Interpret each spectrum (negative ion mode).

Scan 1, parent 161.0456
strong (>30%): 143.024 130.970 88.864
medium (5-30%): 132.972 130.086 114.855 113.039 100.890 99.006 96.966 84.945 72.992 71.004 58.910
Ion formula probably C6H9O5-. Another ion of the same compound would help confirm this. Some main peaks are unassigned, so the spectrum may be mixed. The spectrum may be mixed. It comes off at 18.9 min. Energy setting: 35.

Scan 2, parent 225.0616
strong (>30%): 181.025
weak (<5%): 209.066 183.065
Ion formula probably C7H13O8-. Another ion of the same compound would help confirm this. Some main peaks are unassigned, so the spectrum may be mixed. It comes off at 19.1 min. Energy setting: 35.

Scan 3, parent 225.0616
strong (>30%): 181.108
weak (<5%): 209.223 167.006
Ion formula probably C7H13O8-. Another ion of the same compound would help confirm this. Some main peaks are unassigned, so the spectrum may be mixed. It comes off at 19.1 min. Energy setting: 35.

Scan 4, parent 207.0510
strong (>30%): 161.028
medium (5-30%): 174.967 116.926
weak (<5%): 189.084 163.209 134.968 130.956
Ion formula probably C7H11O7-. Another ion of the same compound would help confirm this. Some main peaks are unassigned, so the spectrum may be mixed. It comes off at 19.2 min. Energy setting: 35.

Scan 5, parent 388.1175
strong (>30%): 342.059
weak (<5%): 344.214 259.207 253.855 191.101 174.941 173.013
Ion formula probably C13H23O13-. The selected precursor is its M+1 isotope peak. It comes off at 19.2 min. Energy setting: 35.

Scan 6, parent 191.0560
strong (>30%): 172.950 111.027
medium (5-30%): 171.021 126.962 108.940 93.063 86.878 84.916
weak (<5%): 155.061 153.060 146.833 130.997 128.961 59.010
Ion formula probably C7H11O6-. Some main peaks are unassigned, so the spectrum may be mixed. It comes off at 19.2 min. Energy setting: 35.

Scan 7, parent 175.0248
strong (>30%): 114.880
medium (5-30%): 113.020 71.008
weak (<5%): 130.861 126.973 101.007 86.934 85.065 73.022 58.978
Ion formula probably C6H7O6-. A better scan would help confirm this. Some main peaks are unassigned, so the spectrum may be mixed. It comes off at 19.3 min. Energy setting: 35.

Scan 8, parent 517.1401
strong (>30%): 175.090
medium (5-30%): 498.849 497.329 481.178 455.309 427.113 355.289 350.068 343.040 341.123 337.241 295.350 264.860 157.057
Ion formula probably C18H29O17-. A better scan would help confirm this. Some main peaks are unassigned, so the spectrum may be mixed. It comes off at 19.6 min. Energy setting: 35.

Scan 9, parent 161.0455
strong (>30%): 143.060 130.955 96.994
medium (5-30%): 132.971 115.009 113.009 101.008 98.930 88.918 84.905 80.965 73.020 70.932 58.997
Ion formula probably C6H9O5-. A better scan would help confirm this. Some main peaks are unassigned, so the spectrum may be mixed. It comes off at 19.6 min. Energy setting: 35.

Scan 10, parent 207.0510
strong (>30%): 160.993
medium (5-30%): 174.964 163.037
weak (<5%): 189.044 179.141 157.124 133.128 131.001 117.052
Ion formula probably C7H11O7-. Another ion of the same compound would help confirm this. Some main peaks are unassigned, so the spectrum may be mixed. It comes off at 19.7 min. Energy setting: 35.

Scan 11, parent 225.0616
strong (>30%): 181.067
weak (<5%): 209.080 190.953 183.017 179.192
Ion formula probably C7H13O8-. Some main peaks are unassigned, so the spectrum may be mixed. It comes off at 19.7 min. Energy setting: 35.

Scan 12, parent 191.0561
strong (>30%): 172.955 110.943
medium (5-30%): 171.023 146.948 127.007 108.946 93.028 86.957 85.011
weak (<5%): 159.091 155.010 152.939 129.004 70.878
Ion formula probably C7H11O6-. Some main peaks are unassigned, so the spectrum may be mixed. The spectrum may be mixed. It comes off at 19.9 min. Energy setting: 35.

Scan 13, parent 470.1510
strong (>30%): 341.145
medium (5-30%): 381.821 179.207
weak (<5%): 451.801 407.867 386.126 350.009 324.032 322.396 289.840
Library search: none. Ranked ion formulas (unconfirmed): C17H28NO14- (41% of fragment height); C21H30NO7P2- (51% of fragment height). It comes off at 20.0 min. Energy setting: 35.

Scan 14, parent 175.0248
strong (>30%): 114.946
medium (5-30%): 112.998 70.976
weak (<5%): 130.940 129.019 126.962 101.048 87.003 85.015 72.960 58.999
Ion formula probably C6H7O6-. Some main peaks are unassigned, so the spectrum may be mixed. It comes off at 20.1 min. Energy setting: 35.

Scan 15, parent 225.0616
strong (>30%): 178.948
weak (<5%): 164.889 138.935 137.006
Ion formula probably C7H13O8-. A better scan would help confirm this. Some main peaks are unassigned, so the spectrum may be mixed. It comes off at 20.2 min. Energy setting: 35.

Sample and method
Listed for the study as a whole: Petroselinum crispum, blank sample
MS platform: LTQ-FT (Thermo Fisher Scientific)
Sample metadata: tissue: shoot; treatment: greenhouse grown, 34S labeled; organism: Petroselinum crispum; cultivar: Paramount
Study: LC-MS analysis of parsley
Accession: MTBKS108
